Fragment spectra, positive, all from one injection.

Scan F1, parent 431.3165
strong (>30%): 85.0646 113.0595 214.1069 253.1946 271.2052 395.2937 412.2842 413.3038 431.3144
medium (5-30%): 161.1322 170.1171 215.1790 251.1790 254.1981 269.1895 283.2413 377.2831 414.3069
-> C27H43O4+; most likely C27H42O4 as [M+H]+. No structure assigned. Likely class: Steroids and steroid derivatives. Retention time: 6.1 min.
Peak assignments: 85.0646 C5H9O+ | 113.0595 C6H9O2+ | 161.1322 C12H17+ | 215.1790 C16H23+ | 253.1946 C19H25+ | 269.1895 C19H25O+ | 271.2052 C19H27O+ | 283.2413 C21H31+ | 377.2831 C27H37O+ loss of 3 H2O | 395.2937 C27H39O2+ loss of 2 H2O | 413.3038 C27H41O3+ loss of H2O | 431.3144 precursor

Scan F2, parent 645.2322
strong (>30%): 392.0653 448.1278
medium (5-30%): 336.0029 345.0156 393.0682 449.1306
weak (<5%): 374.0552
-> Tentative composition C33H39O13+. What was isolated is the M+2 isotope of that ion. Retention time: 5.9 min.

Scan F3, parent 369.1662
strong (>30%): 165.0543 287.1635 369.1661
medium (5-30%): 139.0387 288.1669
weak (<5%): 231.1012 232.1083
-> C20H26NaO5+; most likely C20H26O5 as [M+Na]+. No structure assigned. Retention time: 6.1 min.
Peak assignments: 139.0387 C7H7O3+ | 165.0543 C9H9O3+ | 231.1012 C14H15O3+ | 287.1635 C18H23O3+ loss of C2H3NaO2 | 369.1661 precursor
Candidates for C20H26O5 [M+Na]+, with the chance of each: COc1cc(C2C(C)C=CC3CCCCC32)oc(=O)c1COC(C)=O (in silico) 9% | CC=CC=CCCCCC=Cc1cc(OC)c(COC(C)=O)c(=O)o1 (in silico) 3% | something else 88%

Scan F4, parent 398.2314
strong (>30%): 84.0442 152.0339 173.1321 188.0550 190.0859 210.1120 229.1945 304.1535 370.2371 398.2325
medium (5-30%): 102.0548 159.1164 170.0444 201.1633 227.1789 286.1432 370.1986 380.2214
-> C24H32NO4+; most likely C24H31NO4 as [M+H]+. No structure assigned. Likely class: Pyrrolines. Retention time: 5.9 min.
Peak assignments: 84.0442 C4H6NO+ | 102.0548 C4H8NO2+ | 152.0339 C7H6NO3+ | 159.1164 C12H15+ | 170.0444 C7H8NO4+ | 173.1321 C13H17+ | 190.0859 C11H12NO2+ | 201.1633 C15H21+ | 210.1120 C11H16NO3+ | 227.1789 C17H23+ | 229.1945 C17H25+ | 286.1432 C17H20NO3+ | 304.1535 C17H22NO4+ loss of C7H10 | 370.2371 C23H32NO3+ loss of CO | 380.2214 C24H30NO3+ loss of H2O | 398.2325 precursor
Candidates for C24H31NO4 [M+H]+, with the chance of each: Altercrasin E, CC=CC1C=C2C=CC3CC(C)CCC3C2(C)C(=O)C12C(=O)NC(C(C)O)C2=O 15% | CC=CC=CC1C=CC2CC(C)C=CC2C1(C)C(O)=C1C(=O)NC(C(C)O)C1=O (in silico) 10% | something else 75%

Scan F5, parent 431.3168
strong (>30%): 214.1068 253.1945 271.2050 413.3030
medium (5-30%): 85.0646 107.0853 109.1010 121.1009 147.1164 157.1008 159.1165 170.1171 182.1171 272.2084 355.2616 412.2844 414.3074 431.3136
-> Fragments with one fitting formula: 170.1171 C9H16NO2+, 159.1165 C12H15+, 157.1008 C12H13+, 147.1164 C11H15+, 121.1009 C9H13+, 109.1010 C8H13+, 107.0853 C8H11+, 85.0646 C5H9O+. No formula scored well. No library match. Retention time: 6.4 min.

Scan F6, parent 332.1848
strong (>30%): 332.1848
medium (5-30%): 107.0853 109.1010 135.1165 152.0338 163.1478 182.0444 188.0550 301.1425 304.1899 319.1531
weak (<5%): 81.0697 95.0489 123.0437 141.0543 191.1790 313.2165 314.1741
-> Composition C19H26NO4+; not identified further. Retention time: 5.9 min.
Peak assignments: 81.0697 C6H9+ | 95.0489 C6H7O+ | 107.0853 C8H11+ | 109.1010 C8H13+ | 123.0437 C7H7O2+ | 135.1165 C10H15+ | 141.0543 C7H9O3+ | 152.0338 C7H6NO3+ | 163.1478 C12H19+ | 182.0444 C8H8NO4+ | 191.1790 C14H23+ | 301.1425 C18H21O4+ loss of CH5N | 304.1899 C18H26NO3+ loss of CO | 314.1741 C19H24NO3+ loss of H2O | 332.1848 precursor

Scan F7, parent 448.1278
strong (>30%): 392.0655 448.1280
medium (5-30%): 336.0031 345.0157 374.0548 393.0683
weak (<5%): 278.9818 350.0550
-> Reads as metal adduct ion. Retention time: 5.8 min.

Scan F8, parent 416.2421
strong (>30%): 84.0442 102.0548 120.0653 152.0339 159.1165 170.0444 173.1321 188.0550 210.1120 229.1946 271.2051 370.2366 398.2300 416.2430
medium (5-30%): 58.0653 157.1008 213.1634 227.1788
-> C24H34NO5+; most likely C24H33NO5 as [M+H]+. No structure assigned. Retention time: 6.1 min.
Peak assignments: 58.0653 C3H8N+ | 84.0442 C4H6NO+ | 102.0548 C4H8NO2+ | 120.0653 C4H10NO3+ | 152.0339 C7H6NO3+ | 157.1008 C12H13+ | 159.1165 C12H15+ | 170.0444 C7H8NO4+ | 173.1321 C13H17+ | 188.0550 C7H10NO5+ | 210.1120 C11H16NO3+ | 213.1634 C16H21+ | 227.1788 C17H23+ | 229.1946 C17H25+ | 271.2051 C19H27O+ | 370.2366 C23H32NO3+ loss of CH2O2 | 416.2430 precursor

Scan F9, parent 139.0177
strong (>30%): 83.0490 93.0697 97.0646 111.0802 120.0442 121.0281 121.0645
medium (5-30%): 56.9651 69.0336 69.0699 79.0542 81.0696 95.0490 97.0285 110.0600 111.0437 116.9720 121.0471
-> Probably not a sample metabolite as such: calcium adduct ion, CaC4H7N2O+. This scan alone may not settle the call. Retention time: 6.5 min.

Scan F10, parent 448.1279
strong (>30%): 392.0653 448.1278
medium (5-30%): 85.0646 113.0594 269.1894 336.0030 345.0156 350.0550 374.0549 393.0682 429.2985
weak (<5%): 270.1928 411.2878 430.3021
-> Reads as metal adduct ion. Retention time: 6.2 min.

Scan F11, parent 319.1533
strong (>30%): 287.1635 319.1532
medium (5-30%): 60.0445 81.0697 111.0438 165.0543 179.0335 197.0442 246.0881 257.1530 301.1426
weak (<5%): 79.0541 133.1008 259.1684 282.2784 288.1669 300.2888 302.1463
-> Tentative composition C18H23O5+. Retention time: 6.0 min.
Peak assignments: 79.0541 C6H7+ | 81.0697 C6H9+ | 111.0438 C6H7O2+ | 133.1008 C10H13+ | 165.0543 C9H9O3+ | 179.0335 C9H7O4+ | 197.0442 C9H9O5+ | 246.0881 C14H14O4+• | 257.1530 C17H21O2+ loss of CH2O3 | 301.1426 C18H21O4+ loss of H2O | 319.1532 precursor

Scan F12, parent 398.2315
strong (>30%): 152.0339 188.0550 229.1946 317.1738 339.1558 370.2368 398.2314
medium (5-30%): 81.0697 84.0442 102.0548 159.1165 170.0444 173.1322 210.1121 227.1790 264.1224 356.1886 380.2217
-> C24H32NO4+; most likely C24H31NO4 as [M+H]+. No structure assigned. Retention time: 6.3 min.
Peak assignments: 81.0697 C6H9+ | 84.0442 C4H6NO+ | 102.0548 C4H8NO2+ | 152.0339 C7H6NO3+ | 159.1165 C12H15+ | 170.0444 C7H8NO4+ | 173.1322 C13H17+ | 210.1121 C11H16NO3+ | 227.1790 C17H23+ | 229.1946 C17H25+ | 264.1224 C14H18NO4+ | 317.1738 C19H25O4+ loss of C5H7N | 370.2368 C23H32NO3+ loss of CO | 380.2217 C24H30NO3+ loss of H2O | 398.2314 precursor
Candidates for C24H31NO4 [M+H]+, with the chance of each: Altercrasin E, CC=CC1C=C2C=CC3CC(C)CCC3C2(C)C(=O)C12C(=O)NC(C(C)O)C2=O 15% | CC=CC=CC1C=CC2CC(C)C=CC2C1(C)C(O)=C1C(=O)NC(C(C)O)C1=O (in silico) 10% | something else 75%

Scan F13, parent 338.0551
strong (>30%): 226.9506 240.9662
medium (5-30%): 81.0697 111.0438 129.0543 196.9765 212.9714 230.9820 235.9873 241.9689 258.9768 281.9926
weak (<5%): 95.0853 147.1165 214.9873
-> Reads as inorganic or metal-containing ion. Retention time: 6.1 min.

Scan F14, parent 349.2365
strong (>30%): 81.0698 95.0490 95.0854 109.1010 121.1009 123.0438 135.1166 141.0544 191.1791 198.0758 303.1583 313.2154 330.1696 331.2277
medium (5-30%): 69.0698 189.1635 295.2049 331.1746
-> C21H33O4+; most likely C21H32O4 as [M+H]+. No structure assigned. Likely class: Prenol lipids. Retention time: 5.9 min.
Peak assignments: 69.0698 C5H9+ | 81.0698 C6H9+ | 95.0490 C6H7O+ | 95.0854 C7H11+ | 109.1010 C8H13+ | 121.1009 C9H13+ | 123.0438 C7H7O2+ | 135.1166 C10H15+ | 141.0544 C7H9O3+ | 189.1635 C14H21+ | 191.1791 C14H23+ | 295.2049 C21H27O+ loss of 3 H2O | 313.2154 C21H29O2+ loss of 2 H2O

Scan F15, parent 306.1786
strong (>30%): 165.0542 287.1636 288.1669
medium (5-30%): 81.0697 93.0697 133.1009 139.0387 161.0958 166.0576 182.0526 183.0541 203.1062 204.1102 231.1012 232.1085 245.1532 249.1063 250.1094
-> Fragments with one fitting formula: 139.0387 C7H7O3+, 133.1009 C10H13+, 93.0697 C7H9+, 81.0697 C6H9+. No formula scored well. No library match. Retention time: 5.7 min.

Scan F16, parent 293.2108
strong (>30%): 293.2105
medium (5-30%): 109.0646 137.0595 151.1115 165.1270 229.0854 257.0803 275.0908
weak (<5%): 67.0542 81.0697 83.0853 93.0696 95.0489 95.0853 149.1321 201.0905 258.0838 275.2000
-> Composition C18H29O3+; not identified further. Retention time: 6.2 min.

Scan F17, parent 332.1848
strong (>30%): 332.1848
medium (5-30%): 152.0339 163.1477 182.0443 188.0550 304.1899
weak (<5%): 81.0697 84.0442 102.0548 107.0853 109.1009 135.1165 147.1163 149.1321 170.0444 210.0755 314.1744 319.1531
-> Composition C19H26NO4+; not identified further. Retention time: 6.5 min.
Peak assignments: 81.0697 C6H9+ | 84.0442 C4H6NO+ | 102.0548 C4H8NO2+ | 107.0853 C8H11+ | 109.1009 C8H13+ | 135.1165 C10H15+ | 147.1163 C11H15+ | 149.1321 C11H17+ | 152.0339 C7H6NO3+ | 163.1477 C12H19+ | 170.0444 C7H8NO4+ | 182.0443 C8H8NO4+ | 210.0755 C10H12NO4+ | 304.1899 C18H26NO3+ loss of CO | 314.1744 C19H24NO3+ loss of H2O | 332.1848 precursor

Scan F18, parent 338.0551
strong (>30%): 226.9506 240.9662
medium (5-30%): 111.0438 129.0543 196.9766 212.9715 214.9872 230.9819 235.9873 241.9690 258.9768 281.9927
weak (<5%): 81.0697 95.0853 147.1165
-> Reads as inorganic or metal-containing ion. Retention time: 6.5 min.

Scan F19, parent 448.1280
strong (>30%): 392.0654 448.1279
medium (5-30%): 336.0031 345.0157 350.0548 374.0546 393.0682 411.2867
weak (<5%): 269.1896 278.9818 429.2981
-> Reads as metal adduct ion. Retention time: 6.0 min.

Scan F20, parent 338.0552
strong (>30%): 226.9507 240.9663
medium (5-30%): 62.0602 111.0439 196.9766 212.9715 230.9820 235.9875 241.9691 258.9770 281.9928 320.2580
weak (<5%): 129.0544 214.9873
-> Reads as inorganic or metal-containing ion. Retention time: 5.9 min.

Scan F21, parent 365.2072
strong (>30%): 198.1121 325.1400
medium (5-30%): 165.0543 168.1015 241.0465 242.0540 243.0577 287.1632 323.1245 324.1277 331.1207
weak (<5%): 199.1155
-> Tentative composition C22H30NaO3+. This ion alone may not settle the call. Some main peaks are unassigned, so the spectrum may be mixed. Retention time: 6.0 min.

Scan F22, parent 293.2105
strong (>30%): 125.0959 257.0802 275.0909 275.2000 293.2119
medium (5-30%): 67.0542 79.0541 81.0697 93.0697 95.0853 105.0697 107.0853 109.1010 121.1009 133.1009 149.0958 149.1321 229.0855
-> Composition C18H29O3+; not identified further. Retention time: 6.4 min.
Peak assignments: 67.0542 C5H7+ | 79.0541 C6H7+ | 81.0697 C6H9+ | 93.0697 C7H9+ | 95.0853 C7H11+ | 105.0697 C8H9+ | 107.0853 C8H11+ | 109.1010 C8H13+ | 121.1009 C9H13+ | 125.0959 C8H13O+ | 133.1009 C10H13+ | 149.0958 C10H13O+ | 149.1321 C11H17+ | 275.2000 C18H27O2+ loss of H2O | 293.2119 precursor

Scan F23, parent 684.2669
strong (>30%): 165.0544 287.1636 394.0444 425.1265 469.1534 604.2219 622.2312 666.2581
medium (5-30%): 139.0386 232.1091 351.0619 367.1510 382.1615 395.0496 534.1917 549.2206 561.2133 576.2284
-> Mass differences fit H2O to 666.2581. Fragments with one fitting formula: 139.0386 C7H7O3+. Tentative formulas, best first: C39H39N3NaO7+, score 0.11. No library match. Retention time: 6.0 min.

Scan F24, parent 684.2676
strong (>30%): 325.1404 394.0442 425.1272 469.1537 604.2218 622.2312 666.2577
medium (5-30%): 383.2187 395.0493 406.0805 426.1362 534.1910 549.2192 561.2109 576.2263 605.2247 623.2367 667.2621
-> Mass differences fit H2O to 666.2577. No formula scored well. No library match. Retention time: 5.8 min.

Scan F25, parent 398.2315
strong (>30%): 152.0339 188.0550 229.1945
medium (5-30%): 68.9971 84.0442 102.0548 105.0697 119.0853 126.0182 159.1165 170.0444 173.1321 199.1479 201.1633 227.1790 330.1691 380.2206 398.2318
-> C24H32NO4+; most likely C24H31NO4 as [M+H]+. No structure assigned. Likely class: Pyrrolines. Retention time: 6.5 min.
Peak assignments: 68.9971 C3HO2+ | 84.0442 C4H6NO+ | 102.0548 C4H8NO2+ | 105.0697 C8H9+ | 119.0853 C9H11+ | 126.0182 C5H4NO3+ | 152.0339 C7H6NO3+ | 159.1165 C12H15+ | 170.0444 C7H8NO4+ | 173.1321 C13H17+ | 199.1479 C15H19+ | 201.1633 C15H21+ | 227.1790 C17H23+ | 229.1945 C17H25+ | 330.1691 C19H24NO4+ loss of C5H8 | 380.2206 C24H30NO3+ loss of H2O | 398.2318 precursor
Candidates for C24H31NO4 [M+H]+, with the chance of each: Altercrasin E, CC=CC1C=C2C=CC3CC(C)CCC3C2(C)C(=O)C12C(=O)NC(C(C)O)C2=O 15% | CC=CC=CC1C=CC2CC(C)C=CC2C1(C)C(O)=C1C(=O)NC(C(C)O)C1=O (in silico) 10% | something else 75%

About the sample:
Species: Alternaria
MS platform: Q Exactive
Preparation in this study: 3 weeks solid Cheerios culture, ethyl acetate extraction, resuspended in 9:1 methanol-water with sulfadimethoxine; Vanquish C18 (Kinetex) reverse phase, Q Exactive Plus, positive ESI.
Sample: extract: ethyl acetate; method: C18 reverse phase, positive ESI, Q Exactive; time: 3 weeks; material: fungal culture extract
Study: Chemical and Genetic Fungal Diversity
MassIVE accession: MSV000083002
